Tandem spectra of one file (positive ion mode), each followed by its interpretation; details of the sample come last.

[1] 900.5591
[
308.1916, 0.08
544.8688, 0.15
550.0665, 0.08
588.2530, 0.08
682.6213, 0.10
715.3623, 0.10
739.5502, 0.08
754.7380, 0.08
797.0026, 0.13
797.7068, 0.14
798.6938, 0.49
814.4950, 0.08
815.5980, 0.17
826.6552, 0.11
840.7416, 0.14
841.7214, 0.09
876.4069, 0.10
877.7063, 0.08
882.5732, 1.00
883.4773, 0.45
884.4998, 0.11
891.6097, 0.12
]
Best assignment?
Tentative composition C47H83NO13P+. Another ion of the same compound would help confirm this. Retention 2289 s.

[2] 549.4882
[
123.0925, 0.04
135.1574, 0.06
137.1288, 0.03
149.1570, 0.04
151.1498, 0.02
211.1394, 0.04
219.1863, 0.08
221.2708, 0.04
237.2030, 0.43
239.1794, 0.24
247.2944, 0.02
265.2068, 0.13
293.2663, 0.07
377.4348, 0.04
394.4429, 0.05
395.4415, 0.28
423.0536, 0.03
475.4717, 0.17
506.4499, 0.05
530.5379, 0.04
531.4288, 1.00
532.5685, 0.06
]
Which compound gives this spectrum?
Composition C35H65O4+; not identified further. A better scan would help confirm this. Retention 2290 s.

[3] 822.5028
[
164.0065, 0.08 = C4H3N3NaO3+
184.0732, 0.02 = C10H11NNaO+
219.1741, 0.17 = C15H23O+
241.1560, 0.03 = C15H22NaO+
245.1509, 0.03 = C14H22NaO2+
270.1826, 0.03 = C16H25NNaO+
282.1462, 0.04 = C16H21NNaO2+
325.1520, 0.08 = C17H22N2NaO3+
327.1676, 0.01
330.1061, 0.01
368.1580, 0.30 = C18H23N3NaO4+
370.1738, 0.04 = C18H25N3NaO4+
382.1733, 0.06 = C19H25N3NaO4+
386.1683, 0.19 = C18H25N3NaO5+
548.2726, 0.02 = C29H39N3NaO6+
586.3245, 0.38 = C33H45N3NaO5+
588.3387, 0.02 = C33H47N3NaO5+
601.3477, 0.06 = C36H50NaO6+
604.3350, 0.16 = C33H47N3NaO6+
765.4316, 0.03
766.4393, 0.07 = C44H61N3NaO7+ (loss of C4H8)
822.5017, 1.00 = precursor
]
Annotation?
C48H69N3NaO7+; most likely C48H69N3O7 as [M+Na]+. No structure assigned. Estimated probability 0.89. Retention 2291 s.
Candidates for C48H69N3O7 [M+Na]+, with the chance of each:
- 7% CC(C)(C)c1cc(Cn2c(=O)n(Cc3cc(C(C)(C)C)c(O)c(C(C)(C)C)c3)c(=O)n(Cc3cc(C(C)(C)C)c(O)c(C(C)(C)CO)c3)c2=O)cc(C(C)(C)C)c1O (in silico)
- 4% CC(C)(C)c1cc(Cn2c(=O)n(Cc3cc(C(C)(C)C)c(O)c(C(C)(C)C)c3)c(=O)n(C(O)c3cc(C(C)(C)C)c(O)c(C(C)(C)C)c3)c2=O)cc(C(C)(C)C)c1O (in silico)
- 4% CC(C)(C)c1cc(Cn2c(=O)n(Cc3cc(C(C)(C)C)c(O)c(C(C)(C)C)c3)c(=O)n(Cc3cc(C(C)(C)C)c(O)c(C(C)(C)C)c3O)c2=O)cc(C(C)(C)C)c1O (in silico)
- 85% not listed

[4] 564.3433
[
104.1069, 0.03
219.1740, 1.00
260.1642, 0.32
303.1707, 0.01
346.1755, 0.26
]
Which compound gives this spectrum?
Formula candidates: C33H46N3O5+, score 0.45. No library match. Retention 2296 s.

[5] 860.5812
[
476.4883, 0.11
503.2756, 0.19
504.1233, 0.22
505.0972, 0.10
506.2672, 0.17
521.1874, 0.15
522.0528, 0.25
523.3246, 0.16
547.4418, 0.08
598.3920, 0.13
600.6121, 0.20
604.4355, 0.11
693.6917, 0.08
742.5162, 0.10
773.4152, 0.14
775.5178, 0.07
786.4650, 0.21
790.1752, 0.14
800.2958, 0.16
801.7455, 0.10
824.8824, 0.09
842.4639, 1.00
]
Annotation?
Tentative composition C49H83NO9P+. A better scan would help confirm this. Retention 2300 s.

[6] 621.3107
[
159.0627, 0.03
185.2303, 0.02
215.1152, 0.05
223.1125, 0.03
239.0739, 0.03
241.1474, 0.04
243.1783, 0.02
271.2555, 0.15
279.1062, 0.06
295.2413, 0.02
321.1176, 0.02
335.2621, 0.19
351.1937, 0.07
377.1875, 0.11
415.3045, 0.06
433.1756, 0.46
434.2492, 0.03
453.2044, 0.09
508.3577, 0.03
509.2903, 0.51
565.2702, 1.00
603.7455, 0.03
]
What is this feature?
Composition C33H51O7P2+; not identified further. A better scan would help confirm this. Retention 2302 s.

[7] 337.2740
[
91.0542, 0.03 = C7H7+
93.0699, 0.07 = C7H9+
95.0856, 0.24 = C7H11+
97.1013, 0.07 = C7H13+
105.0699, 0.03 = C8H9+
107.0856, 0.06 = C8H11+
109.1012, 0.15 = C8H13+
111.1168, 0.02 = C8H15+
119.0855, 0.04 = C9H11+
121.1011, 0.07 = C9H13+
123.1168, 0.08 = C9H15+
133.1010, 0.07 = C10H13+
135.1167, 0.05 = C10H15+
137.1324, 0.05 = C10H17+
147.1166, 0.06 = C11H15+
149.1323, 0.04 = C11H17+
161.1323, 0.05 = C12H17+
163.1479, 0.03 = C12H19+
175.1480, 0.04 = C13H19+
245.2262, 0.03 = C18H29+ (loss of C3H8O3)
263.2367, 0.06 = C18H31O+ (loss of C3H6O2)
337.2736, 1.00 = precursor
]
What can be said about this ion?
Probably MG 18:2, C21H38O4, as [M+H-H2O]+. Estimated probability 0.72. Retention 2305 s.

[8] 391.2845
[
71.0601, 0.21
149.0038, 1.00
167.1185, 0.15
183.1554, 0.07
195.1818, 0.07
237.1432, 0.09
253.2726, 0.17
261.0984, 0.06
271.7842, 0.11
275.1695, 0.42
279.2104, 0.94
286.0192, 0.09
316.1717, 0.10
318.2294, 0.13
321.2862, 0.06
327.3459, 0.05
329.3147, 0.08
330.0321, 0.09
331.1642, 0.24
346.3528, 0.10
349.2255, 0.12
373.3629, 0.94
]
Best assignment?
Small ions: 167.1185 C9H15N2O+, 71.0601 C3H7N2+. Formula: undetermined. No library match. Retention 2308 s.

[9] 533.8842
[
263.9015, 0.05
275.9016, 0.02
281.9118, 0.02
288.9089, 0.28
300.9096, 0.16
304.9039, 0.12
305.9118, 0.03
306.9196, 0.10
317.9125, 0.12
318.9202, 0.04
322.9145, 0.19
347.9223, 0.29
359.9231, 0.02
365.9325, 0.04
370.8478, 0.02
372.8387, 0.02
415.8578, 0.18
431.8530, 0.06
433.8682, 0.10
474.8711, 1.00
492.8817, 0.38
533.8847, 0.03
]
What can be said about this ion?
Likely inorganic or metal-containing ion. Estimated probability 0.80. Retention 2308 s.

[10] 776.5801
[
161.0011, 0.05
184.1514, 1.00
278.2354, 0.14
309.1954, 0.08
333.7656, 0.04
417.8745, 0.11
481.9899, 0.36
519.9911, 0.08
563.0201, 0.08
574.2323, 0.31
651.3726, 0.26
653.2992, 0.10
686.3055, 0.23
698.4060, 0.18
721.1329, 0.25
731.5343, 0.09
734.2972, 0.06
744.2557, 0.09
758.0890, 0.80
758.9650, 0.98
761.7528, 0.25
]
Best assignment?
Tentative composition C42H83NO9P+. A better scan would help confirm this. Retention 2310 s.

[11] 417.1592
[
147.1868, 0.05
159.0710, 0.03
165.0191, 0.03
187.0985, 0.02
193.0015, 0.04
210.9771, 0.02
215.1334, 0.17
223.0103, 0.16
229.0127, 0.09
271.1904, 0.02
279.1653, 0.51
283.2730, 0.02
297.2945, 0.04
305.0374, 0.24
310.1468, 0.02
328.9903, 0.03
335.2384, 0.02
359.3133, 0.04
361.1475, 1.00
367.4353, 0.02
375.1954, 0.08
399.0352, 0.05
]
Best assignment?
Tentative composition C19H31O6P2+. A better scan would help confirm this. Retention 2312 s.

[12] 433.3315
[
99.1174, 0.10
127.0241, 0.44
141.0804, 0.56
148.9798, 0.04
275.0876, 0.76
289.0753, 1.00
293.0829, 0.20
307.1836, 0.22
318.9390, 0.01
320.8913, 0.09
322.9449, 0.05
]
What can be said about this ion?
Tentative composition C27H45O4+. Much of the strong signal is not assigned to this ion. Retention 2313 s.

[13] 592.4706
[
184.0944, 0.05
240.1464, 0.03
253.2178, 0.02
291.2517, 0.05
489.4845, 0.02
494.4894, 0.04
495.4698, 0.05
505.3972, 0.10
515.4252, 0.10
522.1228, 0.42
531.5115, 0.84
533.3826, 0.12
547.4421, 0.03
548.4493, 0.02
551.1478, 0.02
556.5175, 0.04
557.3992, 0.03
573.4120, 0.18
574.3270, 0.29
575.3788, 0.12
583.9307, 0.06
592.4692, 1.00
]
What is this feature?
Composition C32H67NO6P+; not identified further. A better scan would help confirm this. Retention 2316 s.

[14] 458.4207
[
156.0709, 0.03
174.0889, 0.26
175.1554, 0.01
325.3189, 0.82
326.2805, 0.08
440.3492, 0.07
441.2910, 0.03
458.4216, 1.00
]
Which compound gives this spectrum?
Composition C27H56NO4+; not identified further. A better scan would help confirm this. Retention 2317 s.

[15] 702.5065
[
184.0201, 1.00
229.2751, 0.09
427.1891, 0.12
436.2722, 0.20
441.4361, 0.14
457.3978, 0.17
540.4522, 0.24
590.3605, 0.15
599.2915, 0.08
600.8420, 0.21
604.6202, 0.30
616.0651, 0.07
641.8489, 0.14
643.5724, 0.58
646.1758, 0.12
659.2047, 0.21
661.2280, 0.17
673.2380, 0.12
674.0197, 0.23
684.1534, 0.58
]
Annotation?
Tentative composition C38H73NO8P+. A better scan would help confirm this. Retention 2322 s.

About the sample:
Organism or sample type: Homo sapiens
MS platform: LTQ Orbitrap Velos
Preparation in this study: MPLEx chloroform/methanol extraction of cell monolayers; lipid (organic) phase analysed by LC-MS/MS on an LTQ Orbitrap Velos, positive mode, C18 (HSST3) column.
Material: cultured lung cells, lipid extract
Strain: Calu-3
Time: 48 h
Treatment: mock infection
Method: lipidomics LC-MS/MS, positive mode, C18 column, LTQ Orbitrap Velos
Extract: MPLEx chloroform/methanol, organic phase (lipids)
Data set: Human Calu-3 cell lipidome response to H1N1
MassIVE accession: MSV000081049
